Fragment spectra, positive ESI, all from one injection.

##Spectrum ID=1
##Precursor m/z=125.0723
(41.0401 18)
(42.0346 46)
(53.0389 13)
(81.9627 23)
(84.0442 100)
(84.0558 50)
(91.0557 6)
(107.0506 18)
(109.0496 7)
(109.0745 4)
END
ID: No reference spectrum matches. Formula: undetermined. By mass alone: 84.0442 C4H6NO+, 53.0389 C4H5+, 42.0346 C2H4N+. Commonly read as 84.0442 (glutamate or glutamine fragment), though other structures fit.

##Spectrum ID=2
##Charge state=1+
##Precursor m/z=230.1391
(42.0344 60) [C2H4N+]
(66.0350 17)
(72.0433 9)
(82.0656 16) [C5H8N+]
(107.0600 18) [C6H7N2+]
(108.0556 6) [C5H6N3+]
(124.0854 29)
(149.0799 11)
(189.1065 8)
(230.1400 100) [C12H16N5+ precursor]
END
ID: Ion formula probably C12H16N5+. This spectrum alone may not be enough to confirm it.
Structure candidates for C12H15N5 [M+H]+, most likely first: Cc1cc(C)nc(Nc2nc(C)cc(C)n2)n1, p=25%; Cc1cc(Nc2cc(C)nc(C)n2)nc(C)n1, p=18%; none of these, p=57%

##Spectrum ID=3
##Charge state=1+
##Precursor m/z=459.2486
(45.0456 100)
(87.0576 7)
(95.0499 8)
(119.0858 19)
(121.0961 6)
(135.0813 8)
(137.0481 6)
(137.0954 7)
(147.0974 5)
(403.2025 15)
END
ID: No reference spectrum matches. Formula: undetermined. By mass alone: 135.0813 C9H11O+, 121.0961 C4H13N2O2+, 119.0858 C9H11+, 95.0499 C6H7O+.

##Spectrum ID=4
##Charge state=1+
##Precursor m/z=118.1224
(44.0504 30) [C2H6N+ loss of C4H10O]
(45.0336 6) [C2H5O+ loss of C4H11N]
(58.0655 58) [C3H8N+ loss of C3H8O]
(59.0735 100)
(72.0807 17) [C4H10N+ loss of C2H6O]
(74.0974 5)
(100.1120 7) [C6H14N+ loss of H2O]
(118.1228 10) [C6H16NO+ precursor]
END
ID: [M+H]+ of C6H15NO, probably N,N-Diethylethanolamine, CCN(CC)CCO. Likely class: Organonitrogen compounds.
Structure candidates for C6H15NO [M+H]+, most likely first: N,N-Diethylethanolamine, CCN(CC)CCO, p=80%; none of these, p=20%

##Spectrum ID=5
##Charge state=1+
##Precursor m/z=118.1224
(44.0500 27) [C2H6N+ loss of C4H10O]
(45.0340 6) [C2H5O+ loss of C4H11N]
(58.0655 76) [C3H8N+ loss of C3H8O]
(59.0735 100)
(72.0806 11) [C4H10N+ loss of C2H6O]
(74.0970 6) [C4H12N+ loss of C2H4O]
(100.1117 10) [C6H14N+ loss of H2O]
(118.1209 6)
END
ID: [M+H]+ of C6H15NO, probably N,N-Diethylethanolamine, CCN(CC)CCO. Likely class: Organonitrogen compounds.
Structure candidates for C6H15NO [M+H]+, most likely first: N,N-Diethylethanolamine, CCN(CC)CCO, p=80%; none of these, p=20%

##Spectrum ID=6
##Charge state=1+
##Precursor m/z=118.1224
(44.0503 22) [C2H6N+ loss of C4H10O]
(45.0340 8) [C2H5O+ loss of C4H11N]
(58.0654 82) [C3H8N+ loss of C3H8O]
(59.0732 100)
(72.0807 9) [C4H10N+ loss of C2H6O]
(74.0962 3)
(100.1118 14) [C6H14N+ loss of H2O]
(118.1221 11) [C6H16NO+ precursor]
END
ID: [M+H]+ of C6H15NO, probably N,N-Diethylethanolamine, CCN(CC)CCO. Likely class: Organonitrogen compounds.
Structure candidates for C6H15NO [M+H]+, most likely first: N,N-Diethylethanolamine, CCN(CC)CCO, p=80%; none of these, p=20%

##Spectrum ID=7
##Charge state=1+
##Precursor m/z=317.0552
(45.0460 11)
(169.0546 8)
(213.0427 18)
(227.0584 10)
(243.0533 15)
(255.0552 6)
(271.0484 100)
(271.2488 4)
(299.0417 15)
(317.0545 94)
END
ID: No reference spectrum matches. Ranked ion formulas (unconfirmed): C10H13N4O6S+ (score 0.17, explains 72%).

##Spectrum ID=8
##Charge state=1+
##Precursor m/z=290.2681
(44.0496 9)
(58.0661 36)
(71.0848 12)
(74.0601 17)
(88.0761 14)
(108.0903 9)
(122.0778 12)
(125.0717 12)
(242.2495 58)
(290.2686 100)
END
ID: Likely formula C16H35NO3 ([M+H]+, ion C16H36NO3+).

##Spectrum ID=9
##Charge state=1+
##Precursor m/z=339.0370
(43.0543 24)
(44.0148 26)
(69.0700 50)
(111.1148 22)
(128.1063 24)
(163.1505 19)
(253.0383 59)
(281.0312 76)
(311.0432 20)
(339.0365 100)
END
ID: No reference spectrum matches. Formula: undetermined. Mass differences fit CO to 311.0432, C3H2O3 to 253.0383. By mass alone: 69.0700 C5H9+, 43.0543 C3H7+.

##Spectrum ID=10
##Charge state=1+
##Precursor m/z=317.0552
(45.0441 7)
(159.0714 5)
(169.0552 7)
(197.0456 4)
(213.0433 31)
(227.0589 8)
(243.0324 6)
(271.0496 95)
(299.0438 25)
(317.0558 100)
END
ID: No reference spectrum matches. Ranked ion formulas (unconfirmed): C10H13N4O6S+ (score 0.17, explains 97%). Mass differences fit H2O to 299.0438, CH2O2 to 271.0496.

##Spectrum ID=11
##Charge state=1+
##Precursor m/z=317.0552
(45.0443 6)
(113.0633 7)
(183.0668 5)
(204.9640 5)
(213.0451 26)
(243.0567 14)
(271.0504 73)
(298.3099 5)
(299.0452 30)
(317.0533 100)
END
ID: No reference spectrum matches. Ranked ion formulas (unconfirmed): C15H10FN2O5+ (score 0.68, explains 73%); C13H14N2NaO4S+ (score 0.11, explains 72%). The first would be C15H9FN2O5 as [M+H]+. Assuming C15H10FN2O5+: assigned ions: 299.0452 C15H8FN2O4+, 271.0504 C14H8FN2O3+, 243.0567 C13H8FN2O2+, 213.0451 C12H6FN2O+. Mass differences fit H2O to 299.0452, CH2O2 to 271.0504, C2H2O3 to 243.0567.

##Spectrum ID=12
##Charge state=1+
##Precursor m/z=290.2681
(68.0495 11) [C4H6N+]
(74.0606 22) [C3H8NO+]
(88.0737 12)
(100.1086 5)
(106.0871 14) [C4H12NO2+]
(122.0797 10)
(205.1063 12)
(242.2458 100) [C15H32NO+ loss of CH4O2]
(243.2491 8)
(290.2668 59) [C16H36NO3+ precursor]
END
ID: Tentatively N,N-bis(2-hydroxyethyl)dodecan-1-amine oxide, CCCCCCCCCCCC[N+]([O-])(CCO)CCO or a related isomer (C16H35NO3, [M+H]+). Likely class: Organonitrogen compounds.
Structure candidates for C16H35NO3 [M+H]+, most likely first: N,N-bis(2-hydroxyethyl)dodecan-1-amine oxide, CCCCCCCCCCCC[N+]([O-])(CCO)CCO, p=59%; none of these, p=41%

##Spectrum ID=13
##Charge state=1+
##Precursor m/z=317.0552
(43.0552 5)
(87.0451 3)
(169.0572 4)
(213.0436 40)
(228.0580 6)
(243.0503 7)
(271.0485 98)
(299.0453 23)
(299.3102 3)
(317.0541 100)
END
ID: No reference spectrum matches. Ranked ion formulas (unconfirmed): C10H13N4O6S+ (score 0.15, explains 74%). Mass differences fit H2O to 299.0453, CH2O2 to 271.0485. By mass alone: 43.0552 C3H7+.

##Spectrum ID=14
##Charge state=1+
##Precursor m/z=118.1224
(41.0384 3)
(44.0499 23) [C2H6N+ loss of C4H10O]
(45.0346 8)
(46.0658 4)
(58.0653 71) [C3H8N+ loss of C3H8O]
(59.0735 100)
(72.0811 17) [C4H10N+ loss of C2H6O]
(74.0967 13) [C4H12N+ loss of C2H4O]
(100.1118 13) [C6H14N+ loss of H2O]
(118.1229 4) [C6H16NO+ precursor]
END
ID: [M+H]+ of C6H15NO, probably N,N-Diethylethanolamine, CCN(CC)CCO. Likely class: Organonitrogen compounds.
Structure candidates for C6H15NO [M+H]+, most likely first: N,N-Diethylethanolamine, CCN(CC)CCO, p=80%; none of these, p=20%

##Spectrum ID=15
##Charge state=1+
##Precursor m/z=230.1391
(42.0335 10) [C2H4N+]
(57.0721 6)
(71.0846 6) [C5H11+]
(121.0735 8)
(124.0859 24) [C6H10N3+]
(148.0871 17) [C8H10N3+ loss of C4H6N2]
(149.0807 10)
(189.1108 4)
(213.1089 5)
(230.1388 100) [C12H16N5+ precursor]
END
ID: Ion formula probably C12H16N5+. This spectrum alone may not be enough to confirm it.

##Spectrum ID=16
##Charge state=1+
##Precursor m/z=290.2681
(56.0499 11) [C3H6N+]
(58.0640 11) [C3H8N+]
(69.0699 14) [C5H9+]
(88.0748 11) [C4H10NO+]
(92.0693 20)
(122.0800 14) [C4H12NO3+]
(194.0751 17)
(206.1397 12)
(242.2488 68) [C15H32NO+ loss of CH4O2]
(290.2686 100) [C16H36NO3+ precursor]
END
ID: Likely formula C16H35NO3 ([M+H]+, ion C16H36NO3+).
Structure candidates for C16H32O3 [M+NH4]+, most likely first: 16-hydroxypalmitic acid, O=C(O)CCCCCCCCCCCCCCCO, p=13%; none of these, p=87%

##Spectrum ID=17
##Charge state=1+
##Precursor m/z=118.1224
(44.0499 15) [C2H6N+ loss of C4H10O]
(45.0339 4) [C2H5O+ loss of C4H11N]
(46.0653 4)
(58.0657 60) [C3H8N+ loss of C3H8O]
(59.0733 100)
(72.0806 12) [C4H10N+ loss of C2H6O]
(74.0960 2)
(100.1112 10) [C6H14N+ loss of H2O]
(118.1215 5) [C6H16NO+ precursor]
END
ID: [M+H]+ of C6H15NO, probably N,N-Diethylethanolamine, CCN(CC)CCO. Likely class: Organonitrogen compounds.
Structure candidates for C6H15NO [M+H]+, most likely first: N,N-Diethylethanolamine, CCN(CC)CCO, p=80%; none of these, p=20%

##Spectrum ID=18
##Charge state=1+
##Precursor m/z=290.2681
(56.0508 15)
(57.0700 19) [C4H9+]
(58.0628 5)
(74.0612 13)
(88.0736 9)
(107.0896 4)
(122.0807 17) [C4H12NO3+]
(190.0978 6)
(242.2468 43) [C15H32NO+ loss of CH4O2]
(290.2675 100) [C16H36NO3+ precursor]
END
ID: Ion formula probably C16H36NO3+. This spectrum alone may not be enough to confirm it.
Structure candidates for C16H35NO3 [M+H]+, most likely first: 2-[decyl-[2-(2-hydroxyethoxy)ethyl]amino]ethanol, CCCCCCCCCCN(CCO)CCOCCO, p=46%; none of these, p=54%

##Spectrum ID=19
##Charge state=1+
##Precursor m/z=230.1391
(43.0539 5) [C3H7+]
(44.0496 6) [C2H6N+]
(70.0641 9) [C4H8N+]
(100.0473 3)
(107.0607 22) [C6H7N2+]
(124.0841 12)
(148.0882 5)
(149.0794 5)
(172.0818 3)
(230.1390 100) [C12H16N5+ precursor]
END
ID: Ion formula C12H16N5+; adduct and structure open. Likely class: Diazines. A better scan would help confirm this.

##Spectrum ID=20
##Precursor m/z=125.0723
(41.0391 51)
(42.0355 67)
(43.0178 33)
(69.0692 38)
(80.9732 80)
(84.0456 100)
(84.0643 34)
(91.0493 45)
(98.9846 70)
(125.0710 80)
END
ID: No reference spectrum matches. Formula: undetermined. By mass alone: 43.0178 C2H3O+, 41.0391 C3H5+.

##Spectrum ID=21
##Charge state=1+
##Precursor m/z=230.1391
(42.0348 17) [C2H4N+]
(58.0648 4) [C3H8N+]
(59.0612 10) [C2H7N2+]
(66.0335 4) [C4H4N+]
(124.0888 18)
(148.0856 24) [C8H10N3+ loss of C4H6N2]
(149.0815 21) [C7H9N4+ loss of C5H7N]
(189.1152 8)
(212.2344 4)
(230.1386 100) [C12H16N5+ precursor]
END
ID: Ion formula probably C12H16N5+.

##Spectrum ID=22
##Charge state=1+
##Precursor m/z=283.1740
(45.0338 100) [C2H5O+]
(56.0485 9)
(87.0432 14) [C4H7O2+]
(89.0593 51) [C4H9O2+]
(90.0612 7)
(133.0842 8)
(177.0872 47)
(211.1766 6)
(221.1660 5)
(236.0870 5)
END
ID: [M+H]+ of C12H26O7; best candidate, uncertain: Hexaethylene glycol, OCCOCCOCCOCCOCCOCCO. This spectrum alone may not be enough to confirm it.
Structure candidates for C12H26O7 [M+H]+, most likely first: Hexaethylene glycol, OCCOCCOCCOCCOCCOCCO, p=60%; none of these, p=40%

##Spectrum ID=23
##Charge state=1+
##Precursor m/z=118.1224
(44.0500 26) [C2H6N+ loss of C4H10O]
(45.0346 13)
(46.0653 5) [C2H8N+ loss of C4H8O]
(58.0657 87) [C3H8N+ loss of C3H8O]
(59.0733 100)
(70.0642 3)
(72.0815 30) [C4H10N+ loss of C2H6O]
(74.0955 6) [C4H12N+ loss of C2H4O]
(100.1123 7) [C6H14N+ loss of H2O]
(118.1220 11) [C6H16NO+ precursor]
END
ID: [M+H]+ of C6H15NO, probably N,N-Diethylethanolamine, CCN(CC)CCO. Likely class: Organonitrogen compounds.
Structure candidates for C6H15NO [M+H]+, most likely first: N,N-Diethylethanolamine, CCN(CC)CCO, p=80%; none of these, p=20%

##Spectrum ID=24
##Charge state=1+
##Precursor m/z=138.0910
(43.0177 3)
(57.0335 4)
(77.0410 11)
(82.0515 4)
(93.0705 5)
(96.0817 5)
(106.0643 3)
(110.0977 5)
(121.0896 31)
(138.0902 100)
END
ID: Ion formula C8H12NO+; adduct and structure open. A better scan would help confirm this.

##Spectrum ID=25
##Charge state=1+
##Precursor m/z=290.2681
(55.0558 11)
(58.0666 21)
(88.0748 12) [C4H10NO+]
(96.0441 15)
(104.0704 15) [C4H10NO2+]
(122.0812 12) [C4H12NO3+]
(123.0758 10)
(216.9805 10)
(242.2475 54) [C15H32NO+ loss of CH4O2]
(290.2684 100) [C16H36NO3+ precursor]
END
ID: Tentatively N,N-bis(2-hydroxyethyl)dodecan-1-amine oxide, CCCCCCCCCCCC[N+]([O-])(CCO)CCO or a related isomer (C16H35NO3, [M+H]+). Likely class: Organonitrogen compounds.
Structure candidates, most likely first: N,N-bis(2-hydroxyethyl)dodecan-1-amine oxide, CCCCCCCCCCCC[N+]([O-])(CCO)CCO as [M+H]+, p=55%; CCCCCCCCCCCC[N+](CO)(CO)CCO as [M]+ (in silico), p=4%; none of these, p=41%

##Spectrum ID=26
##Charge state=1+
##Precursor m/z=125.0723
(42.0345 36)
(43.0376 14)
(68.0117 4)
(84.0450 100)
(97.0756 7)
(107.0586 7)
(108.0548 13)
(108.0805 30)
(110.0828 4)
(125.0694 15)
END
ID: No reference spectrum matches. Formula: undetermined. By mass alone: 97.0756 C5H9N2+, 84.0450 C4H6NO+, 42.0345 C2H4N+. Commonly read as 84.0450 (glutamate or glutamine fragment), though other structures fit.

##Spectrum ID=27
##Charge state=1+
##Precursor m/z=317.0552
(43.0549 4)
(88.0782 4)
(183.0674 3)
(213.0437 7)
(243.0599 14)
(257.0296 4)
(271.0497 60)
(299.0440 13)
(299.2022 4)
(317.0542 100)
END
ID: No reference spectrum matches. Ranked ion formulas (unconfirmed): C10H13N4O6S+ (score 0.17, explains 68%). Mass differences fit H2O to 299.0440, CH2O2 to 271.0497. By mass alone: 43.0549 C3H7+.

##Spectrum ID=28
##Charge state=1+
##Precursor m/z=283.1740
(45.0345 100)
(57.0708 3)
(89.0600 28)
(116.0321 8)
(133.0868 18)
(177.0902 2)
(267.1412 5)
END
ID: Ion formula probably C12H27O7+. This spectrum alone may not be enough to confirm it.

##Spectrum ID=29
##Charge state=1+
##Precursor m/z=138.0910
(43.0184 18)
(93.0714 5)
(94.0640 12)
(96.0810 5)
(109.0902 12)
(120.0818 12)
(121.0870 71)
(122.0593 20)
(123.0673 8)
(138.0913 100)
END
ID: Ion formula probably C8H12NO+. This spectrum alone may not be enough to confirm it.

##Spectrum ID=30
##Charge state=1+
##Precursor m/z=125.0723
(41.0387 8) [C3H5+ loss of C3H4N2O]
(42.0344 100) [C2H4N+ loss of C4H5NO]
(44.0132 8) [CH2NO+ loss of C5H7N]
(56.0495 8) [C3H6N+ loss of C3H3NO]
(66.0336 8) [C4H4N+ loss of C2H5NO]
(84.0450 27) [C4H6NO+ loss of C2H3N]
(96.0672 7)
(125.0693 13) [C6H9N2O+ precursor]
END
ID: Likely formula C6H8N2O ([M+H]+, ion C6H9N2O+).
Structure candidates for C6H8N2O [M+H]+, most likely first: 2,4-dimethyl-1H-pyrimidin-6-one, Cc1cc(=O)[nH]c(C)n1, p=14%; 2,5-dimethyl-5H-pyrimidin-4-one, CC1=NC(=O)C(C)C=N1, p=9%; 5-methyl-7,7a-dihydroimidazo[5,1-b][1,3]oxazole, CC1=NCC2OC=CN12, p=6%; 7-methyl-1,4-dihydro-1,4-diazepin-5-one, CC1=CC(=O)NC=CN1, p=5%; none of these, p=66%

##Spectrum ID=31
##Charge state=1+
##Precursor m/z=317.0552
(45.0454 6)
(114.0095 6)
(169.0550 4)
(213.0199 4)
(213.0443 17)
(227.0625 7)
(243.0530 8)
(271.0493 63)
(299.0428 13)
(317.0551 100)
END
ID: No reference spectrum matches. Ranked ion formulas (unconfirmed): C10H13N4O6S+ (score 0.16, explains 77%). Mass differences fit CH2O2 to 271.0493.

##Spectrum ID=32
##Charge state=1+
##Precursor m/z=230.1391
(42.0334 4) [C2H4N+]
(82.0642 20) [C5H8N+]
(107.0616 16)
(124.0858 24) [C6H10N3+]
(147.0695 4)
(172.0841 13)
(189.1136 11) [C10H13N4+ loss of C2H3N]
(195.1310 9)
(212.2391 6)
(230.1379 100) [C12H16N5+ precursor]
END
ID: Ion formula probably C12H16N5+. This spectrum alone may not be enough to confirm it.

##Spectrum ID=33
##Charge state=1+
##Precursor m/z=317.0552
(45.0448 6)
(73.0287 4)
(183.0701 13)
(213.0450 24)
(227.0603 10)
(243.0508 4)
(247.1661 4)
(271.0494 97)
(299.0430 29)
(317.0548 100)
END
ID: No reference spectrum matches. Ranked ion formulas (unconfirmed): C10H13N4O6S+ (score 0.17, explains 87%). Mass differences fit CH2O2 to 271.0494.

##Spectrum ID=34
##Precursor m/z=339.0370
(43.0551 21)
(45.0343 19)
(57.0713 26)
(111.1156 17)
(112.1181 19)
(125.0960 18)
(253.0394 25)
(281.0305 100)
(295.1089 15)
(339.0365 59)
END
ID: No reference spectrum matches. Formula: undetermined. By mass alone: 111.1156 C8H15+, 45.0343 C2H5O+, 43.0551 C3H7+.

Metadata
Organism: Homo sapiens
Acquired on: 6545 Q-TOF LC/MS
Dataset: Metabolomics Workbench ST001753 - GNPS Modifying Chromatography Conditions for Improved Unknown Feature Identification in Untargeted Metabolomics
